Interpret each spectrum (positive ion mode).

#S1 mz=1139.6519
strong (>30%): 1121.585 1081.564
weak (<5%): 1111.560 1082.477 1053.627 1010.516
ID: [M+K]+ of C60H92N8O11; a weak lead is Aureobasidin A, CCC(C)C1NC(=O)C2CCCN2C(=O)C(Cc2ccccc2)N(C)C(=O)C(Cc2ccccc2)NC(=O)C(C(C)C)N(C)C(=O)C(C(C)CC)OC(=O)C(C(C)(C)O)N(C)C(=O)C(CC(C)C)NC(=O)C(C(C)C)N(C)C1=O or something close to it. Another ion of the same compound would help confirm this. Confidence 0.50. Retention time: 3281 s. Energy setting: 35.
Assigned peaks: 1081.564 C56H82KN8O11+

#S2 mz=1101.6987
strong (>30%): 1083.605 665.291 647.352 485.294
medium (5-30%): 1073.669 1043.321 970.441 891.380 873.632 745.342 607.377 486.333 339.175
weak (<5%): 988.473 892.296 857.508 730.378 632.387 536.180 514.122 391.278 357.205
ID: [M+H]+ of C60H92N8O11; a weak lead is Aureobasidin A, CCC(C)C1NC(=O)C2CCCN2C(=O)C(Cc2ccccc2)N(C)C(=O)C(Cc2ccccc2)NC(=O)C(C(C)C)N(C)C(=O)C(C(C)CC)OC(=O)C(C(C)(C)O)N(C)C(=O)C(CC(C)C)NC(=O)C(C(C)C)N(C)C1=O or something close to it. Confidence 0.56. Retention time: 3140 s. Energy setting: 35.
Assigned peaks: 1073.669 C58H89N8O11+; 745.342 C40H49N4O10+

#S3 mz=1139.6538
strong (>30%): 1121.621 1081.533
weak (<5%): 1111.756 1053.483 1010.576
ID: Best ion formula, uncertain: C60H92KN8O11+. Another ion of the same compound would help confirm this. Some main peaks are unassigned, so the spectrum may be mixed. Retention time: 3285 s. Energy setting: 35.

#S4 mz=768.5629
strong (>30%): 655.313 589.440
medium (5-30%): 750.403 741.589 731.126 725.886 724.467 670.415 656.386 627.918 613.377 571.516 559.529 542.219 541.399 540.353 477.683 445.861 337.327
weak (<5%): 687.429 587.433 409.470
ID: Best ion formula, uncertain: C43H78NO10+. A better scan would help confirm this. Some main peaks are unassigned, so the spectrum may be mixed. Retention time: 3084 s. Energy setting: 35.

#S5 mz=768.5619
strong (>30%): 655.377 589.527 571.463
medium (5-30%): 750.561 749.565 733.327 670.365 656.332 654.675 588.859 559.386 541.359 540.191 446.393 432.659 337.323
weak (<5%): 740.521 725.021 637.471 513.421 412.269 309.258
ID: A weak lead: HexCer 37:4;O4, C43H77NO10, [M+H]+. A better scan would help confirm this. Confidence 0.59. Retention time: 3074 s. Energy setting: 35.
Assigned peaks: 637.471 C37H65O8+; 559.386 C30H55O9+; 412.269 C22H38NO6+; 309.258 C23H33+

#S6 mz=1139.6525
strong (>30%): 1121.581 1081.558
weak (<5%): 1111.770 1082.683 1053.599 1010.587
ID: Best ion formula, uncertain: C60H92KN8O11+. Another ion of the same compound would help confirm this. Some main peaks are unassigned, so the spectrum may be mixed. Retention time: 3283 s. Energy setting: 35.

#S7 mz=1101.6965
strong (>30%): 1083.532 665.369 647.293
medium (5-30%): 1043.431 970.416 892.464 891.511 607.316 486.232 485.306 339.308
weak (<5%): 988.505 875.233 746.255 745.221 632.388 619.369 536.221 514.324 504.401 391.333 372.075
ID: [M+H]+ of C60H92N8O11; a weak lead is Aureobasidin A, CCC(C)C1NC(=O)C2CCCN2C(=O)C(Cc2ccccc2)N(C)C(=O)C(Cc2ccccc2)NC(=O)C(C(C)C)N(C)C(=O)C(C(C)CC)OC(=O)C(C(C)(C)O)N(C)C(=O)C(CC(C)C)NC(=O)C(C(C)C)N(C)C1=O or something close to it. Confidence 0.56. Retention time: 3083 s. Energy setting: 35.
Assigned peaks: 891.511 C49H71N4O11+; 339.308 C25H39+
Candidates for C60H92N8O11 [M+H]+, with the chance of each: 0.56 Aureobasidin A, CCC(C)C1NC(=O)C2CCCN2C(=O)C(Cc2ccccc2)N(C)C(=O)C(Cc2ccccc2)NC(=O)C(C(C)C)N(C)C(=O)C(C(C)CC)OC(=O)C(C(C)(C)O)N(C)C(=O)C(CC(C)C)NC(=O)C(C(C)C)N(C)C1=O; 0.44 other

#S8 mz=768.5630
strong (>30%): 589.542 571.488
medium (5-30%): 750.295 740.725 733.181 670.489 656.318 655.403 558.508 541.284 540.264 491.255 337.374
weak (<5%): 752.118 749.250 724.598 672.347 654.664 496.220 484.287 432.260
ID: Best ion formula, uncertain: C43H78NO10+. A better scan would help confirm this. Confidence 0.69. Retention time: 3077 s. Energy setting: 35.
Assigned peaks: 670.489 C37H68NO9+; 589.542 C35H73O6+

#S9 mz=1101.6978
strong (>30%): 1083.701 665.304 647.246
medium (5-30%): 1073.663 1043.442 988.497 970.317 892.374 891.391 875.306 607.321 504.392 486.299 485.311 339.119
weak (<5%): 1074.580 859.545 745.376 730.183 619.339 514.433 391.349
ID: [M+H]+ of C60H92N8O11; a weak lead is Aureobasidin A, CCC(C)C1NC(=O)C2CCCN2C(=O)C(Cc2ccccc2)N(C)C(=O)C(Cc2ccccc2)NC(=O)C(C(C)C)N(C)C(=O)C(C(C)CC)OC(=O)C(C(C)(C)O)N(C)C(=O)C(CC(C)C)NC(=O)C(C(C)C)N(C)C1=O or something close to it. Confidence 0.62. Retention time: 3153 s. Energy setting: 35.
Assigned peaks: 1073.663 C58H89N8O11+
Candidates for C60H92N8O11 [M+H]+, with the chance of each: 0.62 Aureobasidin A, CCC(C)C1NC(=O)C2CCCN2C(=O)C(Cc2ccccc2)N(C)C(=O)C(Cc2ccccc2)NC(=O)C(C(C)C)N(C)C(=O)C(C(C)CC)OC(=O)C(C(C)(C)O)N(C)C(=O)C(CC(C)C)NC(=O)C(C(C)C)N(C)C1=O; 0.38 other

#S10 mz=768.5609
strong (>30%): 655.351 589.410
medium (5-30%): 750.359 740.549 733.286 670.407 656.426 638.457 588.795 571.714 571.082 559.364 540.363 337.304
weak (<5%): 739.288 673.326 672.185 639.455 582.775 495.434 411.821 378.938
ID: Best ion formula, uncertain: C43H78NO10+. A better scan would help confirm this. Some main peaks are unassigned, so the spectrum may be mixed. Retention time: 3079 s. Energy setting: 35.

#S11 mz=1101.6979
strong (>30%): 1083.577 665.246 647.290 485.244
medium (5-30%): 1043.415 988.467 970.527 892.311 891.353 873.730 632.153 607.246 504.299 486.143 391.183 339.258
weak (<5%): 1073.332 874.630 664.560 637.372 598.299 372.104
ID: [M+H]+ of C60H92N8O11; a weak lead is Aureobasidin A, CCC(C)C1NC(=O)C2CCCN2C(=O)C(Cc2ccccc2)N(C)C(=O)C(Cc2ccccc2)NC(=O)C(C(C)C)N(C)C(=O)C(C(C)CC)OC(=O)C(C(C)(C)O)N(C)C(=O)C(CC(C)C)NC(=O)C(C(C)C)N(C)C1=O or something close to it. Confidence 0.56. Retention time: 3120 s. Energy setting: 35.
Assigned peaks: 665.246 C33H37N4O11+; 339.258 C14H35N4O5+
Candidates for C60H92N8O11 [M+H]+, with the chance of each: 0.56 Aureobasidin A, CCC(C)C1NC(=O)C2CCCN2C(=O)C(Cc2ccccc2)N(C)C(=O)C(Cc2ccccc2)NC(=O)C(C(C)C)N(C)C(=O)C(C(C)CC)OC(=O)C(C(C)(C)O)N(C)C(=O)C(CC(C)C)NC(=O)C(C(C)C)N(C)C1=O; 0.44 other

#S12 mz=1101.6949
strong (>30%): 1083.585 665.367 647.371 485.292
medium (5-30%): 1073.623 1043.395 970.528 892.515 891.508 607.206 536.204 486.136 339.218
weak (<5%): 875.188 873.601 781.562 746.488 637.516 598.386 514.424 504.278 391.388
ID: [M+H]+ of C60H92N8O11; a weak lead is Aureobasidin A, CCC(C)C1NC(=O)C2CCCN2C(=O)C(Cc2ccccc2)N(C)C(=O)C(Cc2ccccc2)NC(=O)C(C(C)C)N(C)C(=O)C(C(C)CC)OC(=O)C(C(C)(C)O)N(C)C(=O)C(CC(C)C)NC(=O)C(C(C)C)N(C)C1=O or something close to it. A better scan would help confirm this. Confidence 0.52. Retention time: 3282 s. Energy setting: 35.
Assigned peaks: 891.508 C49H71N4O11+
Candidates for C60H92N8O11 [M+H]+, with the chance of each: 0.52 Aureobasidin A, CCC(C)C1NC(=O)C2CCCN2C(=O)C(Cc2ccccc2)N(C)C(=O)C(Cc2ccccc2)NC(=O)C(C(C)C)N(C)C(=O)C(C(C)CC)OC(=O)C(C(C)(C)O)N(C)C(=O)C(CC(C)C)NC(=O)C(C(C)C)N(C)C1=O; 0.03 CCC(C)C1OC(=O)C(C(C)(C)O)N(C)C(=O)C(CC(C)C)NC(=O)C(C(C)C)N(C)C(=O)C(CC(C)C)NC(=O)C2CCCN2C(=O)C(Cc2ccccc2)N(C)C(=O)C(Cc2ccccc2)NC(=O)C(C(C)C)N(C)C1=O; 0.45 other

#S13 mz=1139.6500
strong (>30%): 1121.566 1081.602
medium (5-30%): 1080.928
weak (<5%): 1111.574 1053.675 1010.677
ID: [M+K]+ of C60H92N8O11; a weak lead is Aureobasidin A, CCC(C)C1NC(=O)C2CCCN2C(=O)C(Cc2ccccc2)N(C)C(=O)C(Cc2ccccc2)NC(=O)C(C(C)C)N(C)C(=O)C(C(C)CC)OC(=O)C(C(C)(C)O)N(C)C(=O)C(CC(C)C)NC(=O)C(C(C)C)N(C)C1=O or something close to it. Another ion of the same compound would help confirm this. Confidence 0.69. Retention time: 3288 s. Energy setting: 35.

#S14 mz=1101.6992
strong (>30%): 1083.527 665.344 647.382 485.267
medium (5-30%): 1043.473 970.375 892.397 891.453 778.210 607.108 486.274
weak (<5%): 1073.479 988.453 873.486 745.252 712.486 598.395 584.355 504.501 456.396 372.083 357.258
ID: [M+H]+ of C60H92N8O11; a weak lead is Aureobasidin A, CCC(C)C1NC(=O)C2CCCN2C(=O)C(Cc2ccccc2)N(C)C(=O)C(Cc2ccccc2)NC(=O)C(C(C)C)N(C)C(=O)C(C(C)CC)OC(=O)C(C(C)(C)O)N(C)C(=O)C(CC(C)C)NC(=O)C(C(C)C)N(C)C1=O or something close to it. A better scan would help confirm this. Confidence 0.52. Retention time: 3285 s. Energy setting: 35.
Assigned peaks: 891.453 C45H63N8O11+
Candidates for C60H92N8O11 [M+H]+, with the chance of each: 0.52 Aureobasidin A, CCC(C)C1NC(=O)C2CCCN2C(=O)C(Cc2ccccc2)N(C)C(=O)C(Cc2ccccc2)NC(=O)C(C(C)C)N(C)C(=O)C(C(C)CC)OC(=O)C(C(C)(C)O)N(C)C(=O)C(CC(C)C)NC(=O)C(C(C)C)N(C)C1=O; 0.03 CCC(C)C1OC(=O)C(C(C)(C)O)N(C)C(=O)C(CC(C)C)NC(=O)C(C(C)C)N(C)C(=O)C(CC(C)C)NC(=O)C2CCCN2C(=O)C(Cc2ccccc2)N(C)C(=O)C(Cc2ccccc2)NC(=O)C(C(C)C)N(C)C1=O; 0.45 other

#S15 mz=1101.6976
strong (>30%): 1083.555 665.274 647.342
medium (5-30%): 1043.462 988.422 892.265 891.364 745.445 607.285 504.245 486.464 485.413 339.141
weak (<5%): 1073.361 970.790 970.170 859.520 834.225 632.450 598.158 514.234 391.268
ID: [M+H]+ of C60H92N8O11; a weak lead is Aureobasidin A, CCC(C)C1NC(=O)C2CCCN2C(=O)C(Cc2ccccc2)N(C)C(=O)C(Cc2ccccc2)NC(=O)C(C(C)C)N(C)C(=O)C(C(C)CC)OC(=O)C(C(C)(C)O)N(C)C(=O)C(CC(C)C)NC(=O)C(C(C)C)N(C)C1=O or something close to it. Likely class: Peptidomimetics. A better scan would help confirm this. Confidence 0.52. Retention time: 3090 s. Energy setting: 35.
Candidates for C60H92N8O11 [M+H]+, with the chance of each: 0.52 Aureobasidin A, CCC(C)C1NC(=O)C2CCCN2C(=O)C(Cc2ccccc2)N(C)C(=O)C(Cc2ccccc2)NC(=O)C(C(C)C)N(C)C(=O)C(C(C)CC)OC(=O)C(C(C)(C)O)N(C)C(=O)C(CC(C)C)NC(=O)C(C(C)C)N(C)C1=O; 0.09 CCC(C)C1OC(=O)C(C(C)(C)O)N(C)C(=O)C(CC(C)C)NC(=O)C(C(C)C)N(C)C(=O)C(CC(C)C)NC(=O)C2CCCN2C(=O)C(Cc2ccccc2)N(C)C(=O)C(Cc2ccccc2)NC(=O)C(C(C)C)N(C)C1=O; 0.04 CCC(C)C1NC(=O)C2CCCN2C(=O)C(Cc2ccccc2)N(C)C(=O)C(Cc2ccccc2)NC(=O)C(C(C)C)N(C)C(=O)C(C(C)CC)OC(=O)C(C(O)CC)N(C)C(=O)C(CC(C)C)NC(=O)C(C(C)C)N(C)C1=O; 0.04 CCC(C)C1N=C(O)C2CCCN2C(=O)C(C(O)c2ccccc2)N(C)C(=O)C(Cc2ccccc2)N=C(O)C(C(C)C)N(C)C(=O)C(C(C)CC)OC(=O)C(C(C)C)N(C)C(=O)C(CC(C)C)N=C(O)C(C(C)C)N(C)C1=O; 0.31 other

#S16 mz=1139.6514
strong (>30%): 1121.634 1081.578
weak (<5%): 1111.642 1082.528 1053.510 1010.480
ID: [M+K]+ of C60H92N8O11; a weak lead is Aureobasidin A, CCC(C)C1NC(=O)C2CCCN2C(=O)C(Cc2ccccc2)N(C)C(=O)C(Cc2ccccc2)NC(=O)C(C(C)C)N(C)C(=O)C(C(C)CC)OC(=O)C(C(C)(C)O)N(C)C(=O)C(CC(C)C)NC(=O)C(C(C)C)N(C)C1=O or something close to it. Another ion of the same compound would help confirm this. Confidence 0.52. Retention time: 3075 s. Energy setting: 35.
Assigned peaks: 1121.634 C60H90KN8O10+; 1081.578 C56H82KN8O11+

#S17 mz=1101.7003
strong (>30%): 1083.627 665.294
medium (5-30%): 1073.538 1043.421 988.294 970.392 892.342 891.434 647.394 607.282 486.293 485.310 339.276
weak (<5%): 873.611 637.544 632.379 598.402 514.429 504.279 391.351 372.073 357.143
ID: [M+H]+ of C60H92N8O11; a weak lead is Aureobasidin A, CCC(C)C1NC(=O)C2CCCN2C(=O)C(Cc2ccccc2)N(C)C(=O)C(Cc2ccccc2)NC(=O)C(C(C)C)N(C)C(=O)C(C(C)CC)OC(=O)C(C(C)(C)O)N(C)C(=O)C(CC(C)C)NC(=O)C(C(C)C)N(C)C1=O or something close to it. Confidence 0.56. Retention time: 3110 s. Energy setting: 35.
Candidates for C60H92N8O11 [M+H]+, with the chance of each: 0.56 Aureobasidin A, CCC(C)C1NC(=O)C2CCCN2C(=O)C(Cc2ccccc2)N(C)C(=O)C(Cc2ccccc2)NC(=O)C(C(C)C)N(C)C(=O)C(C(C)CC)OC(=O)C(C(C)(C)O)N(C)C(=O)C(CC(C)C)NC(=O)C(C(C)C)N(C)C1=O; 0.44 other

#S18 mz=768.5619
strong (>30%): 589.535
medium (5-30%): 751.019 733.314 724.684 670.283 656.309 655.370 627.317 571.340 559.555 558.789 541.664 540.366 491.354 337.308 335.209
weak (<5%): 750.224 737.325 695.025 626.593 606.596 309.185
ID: A weak lead: HexCer 37:4;O4, C43H77NO10, [M+H]+. A better scan would help confirm this. Confidence 0.59. Retention time: 3080 s. Energy setting: 35.
Assigned peaks: 491.354 C26H51O8+; 337.308 C22H41O2+; 309.185 C21H25O2+

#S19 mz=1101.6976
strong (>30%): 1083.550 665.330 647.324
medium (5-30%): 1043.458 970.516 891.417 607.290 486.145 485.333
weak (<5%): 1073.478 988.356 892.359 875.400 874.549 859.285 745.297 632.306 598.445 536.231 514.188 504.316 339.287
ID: [M+H]+ of C60H92N8O11; a weak lead is Aureobasidin A, CCC(C)C1NC(=O)C2CCCN2C(=O)C(Cc2ccccc2)N(C)C(=O)C(Cc2ccccc2)NC(=O)C(C(C)C)N(C)C(=O)C(C(C)CC)OC(=O)C(C(C)(C)O)N(C)C(=O)C(CC(C)C)NC(=O)C(C(C)C)N(C)C1=O or something close to it. Likely class: Peptidomimetics. A better scan would help confirm this. Confidence 0.52. Retention time: 3088 s. Energy setting: 35.
Candidates for C60H92N8O11 [M+H]+, with the chance of each: 0.52 Aureobasidin A, CCC(C)C1NC(=O)C2CCCN2C(=O)C(Cc2ccccc2)N(C)C(=O)C(Cc2ccccc2)NC(=O)C(C(C)C)N(C)C(=O)C(C(C)CC)OC(=O)C(C(C)(C)O)N(C)C(=O)C(CC(C)C)NC(=O)C(C(C)C)N(C)C1=O; 0.09 CCC(C)C1OC(=O)C(C(C)(C)O)N(C)C(=O)C(CC(C)C)NC(=O)C(C(C)C)N(C)C(=O)C(CC(C)C)NC(=O)C2CCCN2C(=O)C(Cc2ccccc2)N(C)C(=O)C(Cc2ccccc2)NC(=O)C(C(C)C)N(C)C1=O; 0.04 CCC(C)C1NC(=O)C2CCCN2C(=O)C(Cc2ccccc2)N(C)C(=O)C(Cc2ccccc2)NC(=O)C(C(C)C)N(C)C(=O)C(C(C)CC)OC(=O)C(C(O)CC)N(C)C(=O)C(CC(C)C)NC(=O)C(C(C)C)N(C)C1=O; 0.04 CCC(C)C1N=C(O)C2CCCN2C(=O)C(C(O)c2ccccc2)N(C)C(=O)C(Cc2ccccc2)N=C(O)C(C(C)C)N(C)C(=O)C(C(C)CC)OC(=O)C(C(C)C)N(C)C(=O)C(CC(C)C)N=C(O)C(C(C)C)N(C)C1=O; 0.31 other

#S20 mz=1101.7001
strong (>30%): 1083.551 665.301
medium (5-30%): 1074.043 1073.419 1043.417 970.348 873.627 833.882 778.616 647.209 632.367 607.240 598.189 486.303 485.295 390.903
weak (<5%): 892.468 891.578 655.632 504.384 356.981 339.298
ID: [M+H]+ of C60H92N8O11; a weak lead is Aureobasidin A, CCC(C)C1NC(=O)C2CCCN2C(=O)C(Cc2ccccc2)N(C)C(=O)C(Cc2ccccc2)NC(=O)C(C(C)C)N(C)C(=O)C(C(C)CC)OC(=O)C(C(C)(C)O)N(C)C(=O)C(CC(C)C)NC(=O)C(C(C)C)N(C)C1=O or something close to it. Confidence 0.56. Retention time: 3288 s. Energy setting: 35.
Assigned peaks: 647.209 C31H31N6O10+
Candidates for C60H92N8O11 [M+H]+, with the chance of each: 0.56 Aureobasidin A, CCC(C)C1NC(=O)C2CCCN2C(=O)C(Cc2ccccc2)N(C)C(=O)C(Cc2ccccc2)NC(=O)C(C(C)C)N(C)C(=O)C(C(C)CC)OC(=O)C(C(C)(C)O)N(C)C(=O)C(CC(C)C)NC(=O)C(C(C)C)N(C)C1=O; 0.44 other

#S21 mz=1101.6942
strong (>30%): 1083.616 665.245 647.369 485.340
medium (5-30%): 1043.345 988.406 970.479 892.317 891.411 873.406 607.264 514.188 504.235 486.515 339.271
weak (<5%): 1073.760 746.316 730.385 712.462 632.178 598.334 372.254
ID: [M+H]+ of C60H92N8O11; a weak lead is Aureobasidin A, CCC(C)C1NC(=O)C2CCCN2C(=O)C(Cc2ccccc2)N(C)C(=O)C(Cc2ccccc2)NC(=O)C(C(C)C)N(C)C(=O)C(C(C)CC)OC(=O)C(C(C)(C)O)N(C)C(=O)C(CC(C)C)NC(=O)C(C(C)C)N(C)C1=O or something close to it. Confidence 0.52. Retention time: 3248 s. Energy setting: 35.
Assigned peaks: 746.316 C37H44N7O10+; 665.245 C33H37N4O11+
Candidates for C60H92N8O11 [M+H]+, with the chance of each: 0.39 Aureobasidin A, CCC(C)C1NC(=O)C2CCCN2C(=O)C(Cc2ccccc2)N(C)C(=O)C(Cc2ccccc2)NC(=O)C(C(C)C)N(C)C(=O)C(C(C)CC)OC(=O)C(C(C)(C)O)N(C)C(=O)C(CC(C)C)NC(=O)C(C(C)C)N(C)C1=O; 0.61 other

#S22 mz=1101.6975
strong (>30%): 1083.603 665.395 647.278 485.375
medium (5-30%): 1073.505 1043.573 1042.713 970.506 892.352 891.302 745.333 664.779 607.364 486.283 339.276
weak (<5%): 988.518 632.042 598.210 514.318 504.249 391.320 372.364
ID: [M+H]+ of C60H92N8O11; a weak lead is Aureobasidin A, CCC(C)C1NC(=O)C2CCCN2C(=O)C(Cc2ccccc2)N(C)C(=O)C(Cc2ccccc2)NC(=O)C(C(C)C)N(C)C(=O)C(C(C)CC)OC(=O)C(C(C)(C)O)N(C)C(=O)C(CC(C)C)NC(=O)C(C(C)C)N(C)C1=O or something close to it. Likely class: Peptidomimetics. Confidence 0.56. Retention time: 3079 s. Energy setting: 35.
Candidates for C60H92N8O11 [M+H]+, with the chance of each: 0.56 Aureobasidin A, CCC(C)C1NC(=O)C2CCCN2C(=O)C(Cc2ccccc2)N(C)C(=O)C(Cc2ccccc2)NC(=O)C(C(C)C)N(C)C(=O)C(C(C)CC)OC(=O)C(C(C)(C)O)N(C)C(=O)C(CC(C)C)NC(=O)C(C(C)C)N(C)C1=O; 0.12 CCC(C)C1OC(=O)C(C(C)(C)O)N(C)C(=O)C(CC(C)C)NC(=O)C(C(C)C)N(C)C(=O)C(CC(C)C)NC(=O)C2CCCN2C(=O)C(Cc2ccccc2)N(C)C(=O)C(Cc2ccccc2)NC(=O)C(C(C)C)N(C)C1=O; 0.05 CCC(C)C1NC(=O)C2CCCN2C(=O)C(Cc2ccccc2)N(C)C(=O)C(Cc2ccccc2)NC(=O)C(C(C)C)N(C)C(=O)C(C(C)CC)OC(=O)C(C(O)CC)N(C)C(=O)C(CC(C)C)NC(=O)C(C(C)C)N(C)C1=O; 0.05 CCC(C)C1N=C(O)C2CCCN2C(=O)C(C(O)c2ccccc2)N(C)C(=O)C(Cc2ccccc2)N=C(O)C(C(C)C)N(C)C(=O)C(C(C)CC)OC(=O)C(C(C)C)N(C)C(=O)C(CC(C)C)N=C(O)C(C(C)C)N(C)C1=O; 0.03 CCC(C)C1NC(=O)C2CCCN2C(=O)C(Cc2ccccc2)N(C)C(=O)C(Cc2ccccc2)NC(=O)C(C(C)C)N(C)C(=O)C(C(C)CC)OC(=O)C(C(C)(C)O)N(C)C(=O)C(C(C)CC)NC(=O)C(C(C)C)N(C)C1=O; 0.19 other

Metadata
Source given for the study: Brassica oleracea var. capitata
Instrument: LTQ-FT (Thermo Fisher Scientific)
Run details: tissue: leaf; cultivar: T-767; organism: Brassica oleracea var. capitata
Data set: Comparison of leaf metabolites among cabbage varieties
